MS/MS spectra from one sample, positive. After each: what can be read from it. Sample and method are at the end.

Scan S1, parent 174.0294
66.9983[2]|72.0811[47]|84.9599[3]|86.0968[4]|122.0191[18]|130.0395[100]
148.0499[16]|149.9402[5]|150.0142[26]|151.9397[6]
Neutral losses: CO2 to 130.0395. No formula scored well. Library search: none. Elutes at 7.2 min.

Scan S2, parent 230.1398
58.0622[4]|90.9408[4]|121.9724[5]|148.0870[24] [C8H10N3+ loss of C4H6N2]|188.8751[5]|189.1137[8] [C10H13N4+ loss of C2H3N]
228.1643[4]|230.1400[100] [C12H16N5+ precursor]
Ion formula probably C12H16N5+. This scan alone may not settle the call. Elutes at 7.2 min.

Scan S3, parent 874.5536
67.0546[5] [C5H7+]|86.0966[46] [C5H12N+]|146.9819[100] [C2H5NaO4P+]|152.8079[7]|152.8776[8]|184.0726[11]
245.8853[7]|266.1679[7]|267.8529[7]|372.2764[7]|427.4879[8]|869.4324[8]
Ion formula probably C47H82NNaO10P+. This ion alone may not settle the call. Elutes at 7.2 min.

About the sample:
Sample metadata: a blank or control run
